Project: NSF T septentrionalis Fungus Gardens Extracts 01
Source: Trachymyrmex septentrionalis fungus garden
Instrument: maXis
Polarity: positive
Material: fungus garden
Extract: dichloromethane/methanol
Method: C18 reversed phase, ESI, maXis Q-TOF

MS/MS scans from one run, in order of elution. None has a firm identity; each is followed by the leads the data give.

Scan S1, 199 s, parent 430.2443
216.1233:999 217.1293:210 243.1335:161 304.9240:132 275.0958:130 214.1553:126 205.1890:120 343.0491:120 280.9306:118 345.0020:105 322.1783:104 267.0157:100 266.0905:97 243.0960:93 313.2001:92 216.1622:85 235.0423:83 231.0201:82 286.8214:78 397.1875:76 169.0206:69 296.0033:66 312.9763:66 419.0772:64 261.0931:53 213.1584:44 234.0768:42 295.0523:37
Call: Ion formula probably C22H32N5O4+.

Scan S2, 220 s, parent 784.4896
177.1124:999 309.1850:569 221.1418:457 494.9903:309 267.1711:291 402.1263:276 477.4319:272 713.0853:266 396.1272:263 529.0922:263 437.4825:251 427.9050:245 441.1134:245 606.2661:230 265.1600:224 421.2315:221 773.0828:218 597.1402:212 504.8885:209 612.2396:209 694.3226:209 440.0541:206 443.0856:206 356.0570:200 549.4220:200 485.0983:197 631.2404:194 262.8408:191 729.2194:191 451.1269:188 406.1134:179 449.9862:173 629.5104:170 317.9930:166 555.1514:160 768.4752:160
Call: Ion formula probably C34H74NO18+.

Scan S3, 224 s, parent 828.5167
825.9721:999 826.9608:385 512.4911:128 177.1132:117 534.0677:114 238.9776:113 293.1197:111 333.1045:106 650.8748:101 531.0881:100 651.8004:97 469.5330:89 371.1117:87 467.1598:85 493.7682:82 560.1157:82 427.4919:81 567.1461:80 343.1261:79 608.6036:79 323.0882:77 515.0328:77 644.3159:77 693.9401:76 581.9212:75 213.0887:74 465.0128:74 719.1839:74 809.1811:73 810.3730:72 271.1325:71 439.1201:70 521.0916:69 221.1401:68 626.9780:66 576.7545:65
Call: Ion formula probably C36H78NO19+. A better scan would help confirm this. Much of the strong signal is not assigned to this ion.

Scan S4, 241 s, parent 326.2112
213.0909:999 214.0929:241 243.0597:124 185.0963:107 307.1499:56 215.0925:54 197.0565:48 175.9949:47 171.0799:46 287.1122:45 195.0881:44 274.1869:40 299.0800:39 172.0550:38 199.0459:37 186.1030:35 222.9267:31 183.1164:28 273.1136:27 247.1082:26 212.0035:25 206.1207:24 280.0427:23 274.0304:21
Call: Ion formula probably C21H28NO2+. A better scan would help confirm this.

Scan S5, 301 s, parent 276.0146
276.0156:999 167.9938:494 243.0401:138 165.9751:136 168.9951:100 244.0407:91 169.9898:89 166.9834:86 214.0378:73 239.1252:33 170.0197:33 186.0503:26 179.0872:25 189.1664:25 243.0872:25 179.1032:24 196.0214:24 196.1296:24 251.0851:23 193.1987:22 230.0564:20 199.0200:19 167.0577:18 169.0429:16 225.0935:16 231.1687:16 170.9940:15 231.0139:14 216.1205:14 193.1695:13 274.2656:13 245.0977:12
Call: Ion formula probably C13H10NO2S2+.

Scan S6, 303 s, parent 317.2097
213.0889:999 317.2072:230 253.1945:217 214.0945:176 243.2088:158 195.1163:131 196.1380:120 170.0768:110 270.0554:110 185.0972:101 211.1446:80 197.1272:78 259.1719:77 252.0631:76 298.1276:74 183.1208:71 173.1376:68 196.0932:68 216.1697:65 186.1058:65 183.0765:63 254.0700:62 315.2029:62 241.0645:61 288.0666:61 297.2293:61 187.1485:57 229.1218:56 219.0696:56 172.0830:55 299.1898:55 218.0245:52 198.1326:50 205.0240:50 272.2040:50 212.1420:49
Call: The ion is C20H29O3+. A better scan would help confirm this. Much of the strong signal is not assigned to this ion.

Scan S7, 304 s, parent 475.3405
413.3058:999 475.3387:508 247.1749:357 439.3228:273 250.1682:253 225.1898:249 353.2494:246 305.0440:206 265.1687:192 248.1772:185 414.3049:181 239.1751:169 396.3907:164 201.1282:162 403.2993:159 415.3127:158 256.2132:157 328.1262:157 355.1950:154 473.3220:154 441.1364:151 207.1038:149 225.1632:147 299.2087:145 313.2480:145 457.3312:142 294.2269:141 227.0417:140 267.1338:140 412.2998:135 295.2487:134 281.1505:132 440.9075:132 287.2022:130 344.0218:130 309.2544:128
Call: Ion formula probably C29H47O5+. A better scan would help confirm this. Much of the strong signal is not assigned to this ion.

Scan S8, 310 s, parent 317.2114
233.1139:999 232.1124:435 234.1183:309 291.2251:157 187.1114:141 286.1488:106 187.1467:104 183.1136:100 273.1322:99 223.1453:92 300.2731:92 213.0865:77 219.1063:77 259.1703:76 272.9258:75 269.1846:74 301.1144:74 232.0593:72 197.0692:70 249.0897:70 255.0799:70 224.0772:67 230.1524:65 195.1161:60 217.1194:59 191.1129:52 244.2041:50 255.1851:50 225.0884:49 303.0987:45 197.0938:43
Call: The ion is C20H29O3+. A better scan would help confirm this. Much of the strong signal is not assigned to this ion.

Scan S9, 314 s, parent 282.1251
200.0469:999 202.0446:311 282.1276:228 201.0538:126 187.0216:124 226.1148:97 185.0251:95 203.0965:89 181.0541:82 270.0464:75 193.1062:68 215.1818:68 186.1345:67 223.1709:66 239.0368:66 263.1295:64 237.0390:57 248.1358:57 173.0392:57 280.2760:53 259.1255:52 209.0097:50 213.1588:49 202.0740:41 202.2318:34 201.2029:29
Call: C19H17NNa+; most likely C19H17N as [M+Na]+. No structure assigned. This ion alone may not settle the call.

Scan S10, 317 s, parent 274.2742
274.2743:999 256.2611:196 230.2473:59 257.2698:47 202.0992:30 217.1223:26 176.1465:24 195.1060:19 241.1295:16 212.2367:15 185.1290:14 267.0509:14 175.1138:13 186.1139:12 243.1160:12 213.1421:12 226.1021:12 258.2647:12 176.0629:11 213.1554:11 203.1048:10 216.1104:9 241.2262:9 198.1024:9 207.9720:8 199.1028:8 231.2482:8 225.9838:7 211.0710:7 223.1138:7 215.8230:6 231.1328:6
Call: Ion formula probably C16H36NO2+.

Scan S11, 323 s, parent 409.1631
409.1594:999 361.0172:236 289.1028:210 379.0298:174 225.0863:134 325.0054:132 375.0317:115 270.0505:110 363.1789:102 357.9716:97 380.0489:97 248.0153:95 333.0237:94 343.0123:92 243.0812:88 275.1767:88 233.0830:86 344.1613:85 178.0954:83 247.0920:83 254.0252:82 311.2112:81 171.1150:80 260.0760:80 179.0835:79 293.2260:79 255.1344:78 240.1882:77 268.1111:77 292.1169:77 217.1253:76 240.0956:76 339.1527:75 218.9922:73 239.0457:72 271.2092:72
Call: Ion formula probably C22H26NaO6+. A better scan would help confirm this.

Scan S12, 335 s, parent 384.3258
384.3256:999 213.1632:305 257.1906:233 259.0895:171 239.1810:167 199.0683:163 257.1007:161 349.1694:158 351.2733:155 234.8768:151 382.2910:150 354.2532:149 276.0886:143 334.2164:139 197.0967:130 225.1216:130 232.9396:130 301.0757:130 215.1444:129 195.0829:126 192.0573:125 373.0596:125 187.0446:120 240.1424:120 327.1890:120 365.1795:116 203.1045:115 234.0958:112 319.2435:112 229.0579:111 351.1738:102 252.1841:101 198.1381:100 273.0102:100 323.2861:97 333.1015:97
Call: Ion formula probably C26H42NO+. Much of the strong signal is not assigned to this ion.

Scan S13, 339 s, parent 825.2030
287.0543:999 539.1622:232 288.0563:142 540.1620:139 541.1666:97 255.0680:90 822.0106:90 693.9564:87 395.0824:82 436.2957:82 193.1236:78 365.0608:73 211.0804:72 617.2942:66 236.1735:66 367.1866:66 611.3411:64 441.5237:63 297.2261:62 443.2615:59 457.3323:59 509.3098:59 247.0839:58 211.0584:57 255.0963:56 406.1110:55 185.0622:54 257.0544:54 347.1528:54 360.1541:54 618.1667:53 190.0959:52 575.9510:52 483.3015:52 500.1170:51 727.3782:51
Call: C43H37O17+; most likely C43H36O17 as [M+H]+. No structure assigned. Class: Flavonoids.
Structure candidates for C43H36O17 [M+H]+, most likely first: CC(=O)OC1C(COC(=O)C=Cc2ccc(O)cc2)OC(Oc2c(-c3ccc(O)cc3)oc3cc(O)cc(O)c3c2=O)C(OC(=O)C=Cc2ccc(O)cc2)C1OC(C)=O, p=38%; CC(=O)OCC1OC(Oc2c(-c3ccc(O)cc3)oc3cc(O)cc(O)c3c2=O)C(OC(=O)C=Cc2ccc(O)cc2)C(OC(C)=O)C1OC(=O)C=Cc1ccc(O)cc1, p=12%; CC(=O)OC1C(Oc2c(-c3ccc(O)cc3)oc3cc(O)cc(O)c3c2=O)OC(COC(=O)C=Cc2ccc(O)cc2)C(OC(=O)C=Cc2ccc(O)cc2)C1OC(C)=O, p=8%; CC(=O)OC1C(Oc2cc(O)c3c(=O)c(O)c(-c4ccc(O)cc4)oc3c2)OC(COC(=O)C=Cc2ccc(O)cc2)C(OC(=O)C=Cc2ccc(O)cc2)C1OC(C)=O, p=4%; none of these, p=38%

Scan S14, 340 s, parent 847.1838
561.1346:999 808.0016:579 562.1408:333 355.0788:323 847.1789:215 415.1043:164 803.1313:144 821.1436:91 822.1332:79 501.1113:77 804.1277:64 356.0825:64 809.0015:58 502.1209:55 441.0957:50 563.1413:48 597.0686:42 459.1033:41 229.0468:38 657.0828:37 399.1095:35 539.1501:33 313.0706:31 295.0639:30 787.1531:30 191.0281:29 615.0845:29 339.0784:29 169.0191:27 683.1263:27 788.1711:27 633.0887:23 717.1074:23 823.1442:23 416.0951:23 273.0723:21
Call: [M+Na]+ of C43H36O17; a weak lead is CC(=O)OC1C(COC(=O)C=Cc2ccc(O)cc2)OC(Oc2c(-c3ccc(O)cc3)oc3cc(O)cc(O)c3c2=O)C(OC(=O)C=Cc2ccc(O)cc2)C1OC(C)=O or something close to it. Class: Flavonoids.
Structure candidates for C43H36O17 [M+Na]+, most likely first: CC(=O)OC1C(COC(=O)C=Cc2ccc(O)cc2)OC(Oc2c(-c3ccc(O)cc3)oc3cc(O)cc(O)c3c2=O)C(OC(=O)C=Cc2ccc(O)cc2)C1OC(C)=O, p=37%; CC(=O)OC1C(Oc2c(-c3ccc(O)cc3)oc3cc(O)cc(O)c3c2=O)OC(COC(=O)C=Cc2ccc(O)cc2)C(OC(=O)C=Cc2ccc(O)cc2)C1OC(C)=O, p=14%; CC(=O)OCC1OC(Oc2c(-c3ccc(O)cc3)oc3cc(O)cc(O)c3c2=O)C(OC(=O)C=Cc2ccc(O)cc2)C(OC(C)=O)C1OC(=O)C=Cc1ccc(O)cc1, p=13%; none of these, p=36%

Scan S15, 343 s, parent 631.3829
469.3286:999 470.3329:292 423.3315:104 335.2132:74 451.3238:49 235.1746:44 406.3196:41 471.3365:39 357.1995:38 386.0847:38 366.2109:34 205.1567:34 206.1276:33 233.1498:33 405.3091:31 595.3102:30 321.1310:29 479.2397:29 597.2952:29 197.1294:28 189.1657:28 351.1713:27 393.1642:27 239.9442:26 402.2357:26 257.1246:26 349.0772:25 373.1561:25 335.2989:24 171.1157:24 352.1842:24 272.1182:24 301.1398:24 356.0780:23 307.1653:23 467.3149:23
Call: Ion formula probably C36H55O9+. A better scan would help confirm this.

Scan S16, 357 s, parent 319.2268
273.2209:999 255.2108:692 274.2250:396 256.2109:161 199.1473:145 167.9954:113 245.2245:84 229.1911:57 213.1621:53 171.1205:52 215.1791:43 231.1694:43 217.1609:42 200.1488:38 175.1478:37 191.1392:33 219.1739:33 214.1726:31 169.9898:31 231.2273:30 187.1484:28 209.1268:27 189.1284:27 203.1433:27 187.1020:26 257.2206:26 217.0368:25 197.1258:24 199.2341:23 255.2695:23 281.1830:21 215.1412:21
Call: C20H31O3+; most likely C20H30O3 as [M+H]+. No structure assigned.
Structure candidates for C20H30O3 [M+H]+, most likely first: Isosteviol, CC12CCC3C(CCC4C(C)(C(=O)O)CCCC34C)(CC1=O)C2, p=23%; CC(C)C1=CC2(O)CCC3C(C)(C)CCCC34C(=O)OC24CC1, p=4%; none of these, p=73%
